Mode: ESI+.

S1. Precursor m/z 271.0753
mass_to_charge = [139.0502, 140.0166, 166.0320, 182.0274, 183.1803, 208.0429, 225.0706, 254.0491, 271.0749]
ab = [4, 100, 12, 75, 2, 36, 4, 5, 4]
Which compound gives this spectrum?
[M+H]+ of C11H14N2O4S, probably 3-(Cystein-S-yl)paracetamol, CC(=O)Nc1ccc(O)c(SCC(N)C(=O)O)c1. Likely class: Carboxylic acids and derivatives. Eluted at 26 s.
Fragment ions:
m/z 139.0502 C6H7N2O2+
m/z 140.0166 C6H6NOS+
m/z 166.0320 C8H8NOS+
m/z 182.0274 C8H8NO2S+ (*Sc1cc(NC(C)=O)ccc1O)
m/z 208.0429 C10H10NO2S+
m/z 254.0491 C11H12NO4S+
m/z 271.0749 C11H15N2O4S+ precursor
Structure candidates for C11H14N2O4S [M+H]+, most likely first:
3-(Cystein-S-yl)paracetamol, CC(=O)Nc1ccc(O)c(SCC(N)C(=O)O)c1 (0.76)
not listed (0.24)

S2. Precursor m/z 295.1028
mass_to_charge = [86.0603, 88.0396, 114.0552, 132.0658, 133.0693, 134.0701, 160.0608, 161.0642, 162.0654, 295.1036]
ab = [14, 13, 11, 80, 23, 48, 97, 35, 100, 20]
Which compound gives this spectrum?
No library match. Formula: undetermined. Small ions: 132.0658 C5H10NO3+, 114.0552 C5H8NO2+, 88.0396 C3H6NO2+, 86.0603 C4H8NO+. Eluted at 30 s.

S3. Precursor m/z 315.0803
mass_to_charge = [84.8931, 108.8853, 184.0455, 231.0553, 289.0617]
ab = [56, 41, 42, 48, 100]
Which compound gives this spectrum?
The ion is C10H16N2NaO8+. This ion alone may not settle the call. Some main peaks are unassigned, so the spectrum may be mixed. Eluted at 33 s.

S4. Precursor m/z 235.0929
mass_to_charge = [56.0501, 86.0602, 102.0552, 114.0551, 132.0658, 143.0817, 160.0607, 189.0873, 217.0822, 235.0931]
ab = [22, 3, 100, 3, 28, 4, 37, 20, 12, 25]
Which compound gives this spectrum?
[M+H]+ of C8H14N2O6, probably Ethylenediaminetriacetic acid, O=C(O)CNCCN(CC(=O)O)CC(=O)O. Likely class: Carboxylic acids and derivatives. Eluted at 37 s.
Fragment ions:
m/z 56.0501 C3H6N+
m/z 102.0552 C4H8NO2+ (*CCNCC(=O)O)
m/z 132.0658 C5H10NO3+
m/z 160.0607 C6H10NO4+ (*CCN(CC(=O)O)CC(=O)O)
m/z 189.0873 C7H13N2O4+
m/z 217.0822 C8H13N2O5+
m/z 235.0931 C8H15N2O6+ precursor
Structure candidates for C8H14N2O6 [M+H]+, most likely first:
Ethylenediaminetriacetic acid, O=C(O)CNCCN(CC(=O)O)CC(=O)O (0.71)
not listed (0.29)

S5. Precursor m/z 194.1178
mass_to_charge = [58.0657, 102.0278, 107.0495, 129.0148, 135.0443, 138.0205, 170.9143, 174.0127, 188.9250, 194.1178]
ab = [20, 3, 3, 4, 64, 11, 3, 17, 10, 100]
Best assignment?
C11H16NO2+; most likely C11H16NO2 as [M]+. No structure assigned. Eluted at 38 s.
Fragment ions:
m/z 58.0657 C3H8N+
m/z 107.0495 C7H7O+
m/z 135.0443 C8H7O2+
m/z 194.1178 C11H16NO2+ precursor
Structure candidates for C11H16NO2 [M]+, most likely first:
(4-carboxyphenyl)methyl-trimethylazanium, C[N+](C)(C)Cc1ccc(C(=O)O)cc1 (0.48)
(3-carboxyphenyl)methyl-trimethylazanium, C[N+](C)(C)Cc1cccc(C(=O)O)c1 (0.03)
not listed (0.49)

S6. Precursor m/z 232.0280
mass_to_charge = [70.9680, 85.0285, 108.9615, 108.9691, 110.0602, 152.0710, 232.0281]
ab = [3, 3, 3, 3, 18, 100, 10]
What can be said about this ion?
[M+H]+ of C8H9NO5S, probably Paracetamol sulfate, CC(=O)Nc1ccc(OS(=O)(=O)O)cc1. Likely class: Organic sulfuric acids and derivatives. Eluted at 43 s.
Fragment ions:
m/z 110.0602 C6H8NO+
m/z 152.0710 C8H10NO2+ (*Oc1ccc(NC(C)=O)cc1)
m/z 232.0281 C8H10NO5S+ precursor
Structure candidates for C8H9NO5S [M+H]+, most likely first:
Paracetamol sulfate, CC(=O)Nc1ccc(OS(=O)(=O)O)cc1 (0.74)
not listed (0.26)

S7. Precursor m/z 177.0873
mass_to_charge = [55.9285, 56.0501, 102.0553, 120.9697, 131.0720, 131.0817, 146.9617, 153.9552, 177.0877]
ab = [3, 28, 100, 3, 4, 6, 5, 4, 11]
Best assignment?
[M+H]+ of C6H12N2O4, probably Ethylenediaminediacetic acid, O=C(O)CNCCNCC(=O)O. Likely class: Carboxylic acids and derivatives. Eluted at 44 s.
Fragment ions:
m/z 56.0501 C3H6N+
m/z 102.0553 C4H8NO2+ (*CCNCC(=O)O)
m/z 131.0817 C5H11N2O2+
m/z 177.0877 C6H13N2O4+ precursor
Structure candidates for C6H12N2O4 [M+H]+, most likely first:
Ethylenediaminediacetic acid, O=C(O)CNCCNCC(=O)O (0.71)
2-[2-aminoethyl(carboxymethyl)amino]acetic acid, NCCN(CC(=O)O)CC(=O)O (0.11)
not listed (0.18)

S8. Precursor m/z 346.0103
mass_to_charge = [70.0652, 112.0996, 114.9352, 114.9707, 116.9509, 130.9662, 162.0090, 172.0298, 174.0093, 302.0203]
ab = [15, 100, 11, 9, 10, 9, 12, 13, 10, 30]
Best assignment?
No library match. Formula: undetermined. Neutral losses: CO2 to 302.0203. Small ions: 70.0652 C4H8N+. Eluted at 83 s.

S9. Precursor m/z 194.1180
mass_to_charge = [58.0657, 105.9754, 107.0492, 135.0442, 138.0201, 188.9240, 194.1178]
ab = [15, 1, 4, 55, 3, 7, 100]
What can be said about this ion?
Tentatively (4-carboxyphenyl)methyl-trimethylazanium, C[N+](C)(C)Cc1ccc(C(=O)O)cc1 (C11H16NO2, [M]+). Eluted at 99 s.
Fragment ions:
m/z 58.0657 C3H8N+
m/z 107.0492 C7H7O+
m/z 135.0442 C8H7O2+
m/z 194.1178 C11H16NO2+ precursor
Structure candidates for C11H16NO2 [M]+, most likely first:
(4-carboxyphenyl)methyl-trimethylazanium, C[N+](C)(C)Cc1ccc(C(=O)O)cc1 (0.57)
(3-carboxyphenyl)methyl-trimethylazanium, C[N+](C)(C)Cc1cccc(C(=O)O)c1 (0.06)
not listed (0.37)

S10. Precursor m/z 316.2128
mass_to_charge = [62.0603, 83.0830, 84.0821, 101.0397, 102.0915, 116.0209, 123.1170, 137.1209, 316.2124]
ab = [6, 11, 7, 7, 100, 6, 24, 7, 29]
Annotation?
C16H30NO5+; most likely C16H29NO5 as [M+H]+. No structure assigned. Eluted at 107 s.
Fragment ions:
m/z 62.0603 C2H8NO+
m/z 101.0397 C8H5+
m/z 102.0915 C5H12NO+
m/z 123.1170 C9H15+
m/z 316.2124 C16H30NO5+ precursor
Structure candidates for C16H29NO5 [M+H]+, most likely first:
COC(=O)CCC(=O)OCCN1C(C)(C)CC(O)CC1(C)C (0.11)
CC1(C)CC(OC(=O)CCCC(=O)O)CC(C)(C)N1CCO (in silico) (0.03)
COC(=O)CCC(=O)OC1CC(C)(C)N(CCO)C(C)(C)C1 (in silico) (0.03)
not listed (0.83)

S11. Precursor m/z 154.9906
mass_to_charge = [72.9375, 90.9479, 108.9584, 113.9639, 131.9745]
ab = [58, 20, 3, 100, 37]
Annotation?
Likely inorganic or metal-containing ion. Eluted at 113 s.

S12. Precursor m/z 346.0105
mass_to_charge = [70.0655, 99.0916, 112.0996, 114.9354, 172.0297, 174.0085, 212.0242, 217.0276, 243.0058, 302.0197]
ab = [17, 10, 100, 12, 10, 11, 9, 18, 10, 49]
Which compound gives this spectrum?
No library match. Formula: undetermined. Neutral losses: CO2 to 302.0197. Small ions: 99.0916 C5H11N2+, 70.0655 C4H8N+. Commonly read as 70.0655 (proline immonium), though other structures fit. Eluted at 114 s.

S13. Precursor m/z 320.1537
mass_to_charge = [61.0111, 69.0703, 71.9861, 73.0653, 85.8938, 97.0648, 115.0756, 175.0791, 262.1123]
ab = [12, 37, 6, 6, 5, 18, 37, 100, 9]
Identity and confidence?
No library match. Tentative formulas, best first: C14H26NO5S+ (score 0.76, explains 88%). If right, neutral C14H25NO5S, [M+H]+. If C14H26NO5S+: peaks explained: 262.1123 C11H20NO4S+, 175.0791 C8H15O2S+, 115.0756 C6H11O2+, 97.0648 C6H9O+, 73.0653 C4H9O+, 69.0703 C5H9+, 61.0111 C2H5S+. Eluted at 115 s.

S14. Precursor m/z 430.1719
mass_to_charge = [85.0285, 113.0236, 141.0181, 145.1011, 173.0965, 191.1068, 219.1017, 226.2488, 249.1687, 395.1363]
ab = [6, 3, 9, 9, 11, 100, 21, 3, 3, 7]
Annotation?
[M+NH4]+ of C19H24O10; a weak lead is CC(Cc1ccc(C(C)C(=O)OC2OC(C(=O)O)C(O)C(O)C2O)cc1)C(=O)O or something close to it. Eluted at 125 s.
Fragment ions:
m/z 85.0285 C4H5O2+
m/z 141.0181 C6H5O4+
m/z 145.1011 C11H13+
m/z 173.0965 C12H13O+
m/z 191.1068 C12H15O2+
m/z 219.1017 C13H15O3+
m/z 395.1363 C19H23O9+
Structure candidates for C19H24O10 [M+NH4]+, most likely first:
CC(Cc1ccc(C(C)C(=O)OC2OC(C(=O)O)C(O)C(O)C2O)cc1)C(=O)O (0.17)
not listed (0.83)

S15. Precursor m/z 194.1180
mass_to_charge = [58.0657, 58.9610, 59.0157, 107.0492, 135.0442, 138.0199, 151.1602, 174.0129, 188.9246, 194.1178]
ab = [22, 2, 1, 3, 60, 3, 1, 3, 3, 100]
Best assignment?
Tentatively (4-carboxyphenyl)methyl-trimethylazanium, C[N+](C)(C)Cc1ccc(C(=O)O)cc1 (C11H16NO2, [M]+). Eluted at 130 s.
Fragment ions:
m/z 58.0657 C3H8N+
m/z 107.0492 C7H7O+
m/z 135.0442 C8H7O2+
m/z 194.1178 C11H16NO2+ precursor
Structure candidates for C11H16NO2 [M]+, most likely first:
(4-carboxyphenyl)methyl-trimethylazanium, C[N+](C)(C)Cc1ccc(C(=O)O)cc1 (0.57)
(3-carboxyphenyl)methyl-trimethylazanium, C[N+](C)(C)Cc1cccc(C(=O)O)c1 (0.06)
not listed (0.37)

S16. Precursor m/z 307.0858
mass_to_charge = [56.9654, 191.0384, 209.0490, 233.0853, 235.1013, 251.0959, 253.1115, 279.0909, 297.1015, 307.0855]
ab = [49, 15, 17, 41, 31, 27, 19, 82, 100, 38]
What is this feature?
Likely calcium adduct ion: CaC14H19O5+. Eluted at 143 s.

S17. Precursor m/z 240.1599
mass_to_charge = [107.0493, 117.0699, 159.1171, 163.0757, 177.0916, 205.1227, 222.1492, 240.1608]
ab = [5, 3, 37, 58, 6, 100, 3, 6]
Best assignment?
[M+NH4]+ of C13H18O3, probably 2-Hydroxyibuprofen, CC(C(=O)O)c1ccc(CC(C)(C)O)cc1. Eluted at 144 s.
Fragment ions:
m/z 107.0493 C7H7O+
m/z 159.1171 C12H15+
m/z 163.0757 C10H11O2+ (*Cc1ccc(C(C)C(=O)O)cc1)
m/z 177.0916 C11H13O2+
m/z 205.1227 C13H17O2+
m/z 240.1608 C13H22NO3+ precursor
Structure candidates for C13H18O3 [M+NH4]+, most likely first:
2-Hydroxyibuprofen, CC(C(=O)O)c1ccc(CC(C)(C)O)cc1 (0.82)
not listed (0.18)

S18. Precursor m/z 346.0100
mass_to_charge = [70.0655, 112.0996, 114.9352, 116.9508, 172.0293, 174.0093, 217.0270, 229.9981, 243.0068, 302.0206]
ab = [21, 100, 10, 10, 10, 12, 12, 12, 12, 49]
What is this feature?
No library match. Formula: undetermined. Neutral losses: CO2 to 302.0206. Small ions: 70.0655 C4H8N+. Commonly read as 70.0655 (proline immonium), though other structures fit. Eluted at 145 s.

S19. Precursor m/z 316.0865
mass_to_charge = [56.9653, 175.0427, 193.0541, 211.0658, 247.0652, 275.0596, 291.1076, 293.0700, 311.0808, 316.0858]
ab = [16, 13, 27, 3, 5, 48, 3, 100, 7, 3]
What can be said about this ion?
Likely calcium adduct ion: CaC15H18NO4+. Eluted at 146 s.

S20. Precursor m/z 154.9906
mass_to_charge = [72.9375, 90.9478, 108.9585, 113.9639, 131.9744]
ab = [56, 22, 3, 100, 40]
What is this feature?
Likely inorganic or metal-containing ion. Eluted at 147 s.

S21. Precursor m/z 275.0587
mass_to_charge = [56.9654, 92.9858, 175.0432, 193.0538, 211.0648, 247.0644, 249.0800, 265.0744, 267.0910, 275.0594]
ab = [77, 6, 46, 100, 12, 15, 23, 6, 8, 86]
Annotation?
Likely calcium adduct ion: CaC13H15O4+. Eluted at 148 s.

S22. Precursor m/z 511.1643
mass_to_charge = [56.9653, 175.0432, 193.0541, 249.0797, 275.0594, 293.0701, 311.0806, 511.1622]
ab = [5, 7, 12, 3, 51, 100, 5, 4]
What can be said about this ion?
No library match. Tentative formulas, best first: C24H31O10S+ (score 0.12, explains 90%). Eluted at 148 s.

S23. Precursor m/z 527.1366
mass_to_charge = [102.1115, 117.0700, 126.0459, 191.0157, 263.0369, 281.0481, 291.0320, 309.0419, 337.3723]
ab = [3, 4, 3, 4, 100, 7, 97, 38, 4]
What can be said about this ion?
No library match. Tentative formulas, best first: C18H27N2O16+ (score 0.46, explains 90%). Eluted at 148 s.

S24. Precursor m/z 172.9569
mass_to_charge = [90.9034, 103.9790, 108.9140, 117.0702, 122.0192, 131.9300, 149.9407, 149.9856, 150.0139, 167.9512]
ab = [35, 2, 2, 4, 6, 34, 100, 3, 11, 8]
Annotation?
Likely inorganic or metal-containing ion. Eluted at 151 s.

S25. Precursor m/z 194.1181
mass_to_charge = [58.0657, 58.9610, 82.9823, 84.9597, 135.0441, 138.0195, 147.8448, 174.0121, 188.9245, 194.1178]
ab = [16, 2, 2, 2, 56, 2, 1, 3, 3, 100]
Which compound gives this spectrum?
C11H16NO2+; most likely C11H16NO2 as [M]+. No structure assigned. Eluted at 161 s.
Fragment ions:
m/z 58.0657 C3H8N+
m/z 135.0441 C8H7O2+
m/z 194.1178 C11H16NO2+ precursor
Structure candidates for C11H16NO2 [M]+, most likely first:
(4-carboxyphenyl)methyl-trimethylazanium, C[N+](C)(C)Cc1ccc(C(=O)O)cc1 (0.48)
(3-carboxyphenyl)methyl-trimethylazanium, C[N+](C)(C)Cc1cccc(C(=O)O)c1 (0.03)
not listed (0.49)

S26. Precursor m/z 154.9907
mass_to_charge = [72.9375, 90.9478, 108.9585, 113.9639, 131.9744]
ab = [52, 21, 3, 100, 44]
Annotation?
Likely inorganic or metal-containing ion. Eluted at 177 s.

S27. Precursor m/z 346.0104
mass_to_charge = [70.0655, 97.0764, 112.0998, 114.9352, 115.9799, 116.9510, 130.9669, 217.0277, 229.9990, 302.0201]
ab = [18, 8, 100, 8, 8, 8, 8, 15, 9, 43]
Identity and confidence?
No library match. Formula: undetermined. Neutral losses: CO2 to 302.0201. Small ions: 97.0764 C5H9N2+, 70.0655 C4H8N+. Commonly read as 70.0655 (proline immonium), though other structures fit. Eluted at 190 s.

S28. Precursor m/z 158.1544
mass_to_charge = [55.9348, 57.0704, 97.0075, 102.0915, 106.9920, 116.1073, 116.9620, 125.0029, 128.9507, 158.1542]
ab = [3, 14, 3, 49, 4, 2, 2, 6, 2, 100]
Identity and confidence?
The ion is C9H20NO+. This scan alone may not settle the call. Eluted at 195 s.
Fragment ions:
m/z 57.0704 C4H9+
m/z 102.0915 C5H12NO+
m/z 158.1542 C9H20NO+ precursor

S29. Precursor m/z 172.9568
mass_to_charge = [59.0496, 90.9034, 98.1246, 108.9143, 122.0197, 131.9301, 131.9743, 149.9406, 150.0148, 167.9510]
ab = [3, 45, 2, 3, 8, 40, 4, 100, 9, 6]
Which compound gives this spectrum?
Likely inorganic or metal-containing ion. Eluted at 197 s.

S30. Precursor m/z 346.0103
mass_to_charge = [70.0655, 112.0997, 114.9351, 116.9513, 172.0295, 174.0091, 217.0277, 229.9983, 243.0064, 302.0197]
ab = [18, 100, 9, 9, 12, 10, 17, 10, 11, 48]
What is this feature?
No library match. Formula: undetermined. Neutral losses: CO2 to 302.0197. Small ions: 70.0655 C4H8N+. Commonly read as 70.0655 (proline immonium), though other structures fit. Eluted at 221 s.

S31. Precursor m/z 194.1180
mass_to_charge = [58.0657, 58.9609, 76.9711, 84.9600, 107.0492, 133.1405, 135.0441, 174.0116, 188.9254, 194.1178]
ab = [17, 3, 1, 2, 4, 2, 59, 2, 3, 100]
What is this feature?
Tentatively (4-carboxyphenyl)methyl-trimethylazanium, C[N+](C)(C)Cc1ccc(C(=O)O)cc1 (C11H16NO2, [M]+). Eluted at 221 s.
Fragment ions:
m/z 58.0657 C3H8N+
m/z 107.0492 C7H7O+
m/z 135.0441 C8H7O2+
m/z 194.1178 C11H16NO2+ precursor
Structure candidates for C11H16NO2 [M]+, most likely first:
(4-carboxyphenyl)methyl-trimethylazanium, C[N+](C)(C)Cc1ccc(C(=O)O)cc1 (0.57)
(3-carboxyphenyl)methyl-trimethylazanium, C[N+](C)(C)Cc1cccc(C(=O)O)c1 (0.06)
not listed (0.37)

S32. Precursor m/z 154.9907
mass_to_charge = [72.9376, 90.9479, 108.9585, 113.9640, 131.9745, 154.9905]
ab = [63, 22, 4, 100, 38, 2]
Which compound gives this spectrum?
Likely inorganic or metal-containing ion. Eluted at 223 s.

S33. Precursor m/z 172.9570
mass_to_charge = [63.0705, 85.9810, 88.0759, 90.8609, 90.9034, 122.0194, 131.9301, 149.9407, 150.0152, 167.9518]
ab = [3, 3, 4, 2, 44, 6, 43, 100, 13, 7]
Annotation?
Likely inorganic or metal-containing ion. Eluted at 227 s.

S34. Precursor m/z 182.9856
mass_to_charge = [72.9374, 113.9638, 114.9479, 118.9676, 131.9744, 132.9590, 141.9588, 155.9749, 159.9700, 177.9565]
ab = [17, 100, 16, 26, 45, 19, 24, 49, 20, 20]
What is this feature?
Likely inorganic or metal-containing ion. Eluted at 255 s.

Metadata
Sample origin: Homo sapiens
Mass spectrometer: Q Exactive
Study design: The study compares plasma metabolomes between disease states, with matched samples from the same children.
This injection: method: C18 reverse phase, positive mode, Q Exactive; material: blood plasma; extract: methanol-water 4:1; clinical group: other illness (unspecified)
Dataset: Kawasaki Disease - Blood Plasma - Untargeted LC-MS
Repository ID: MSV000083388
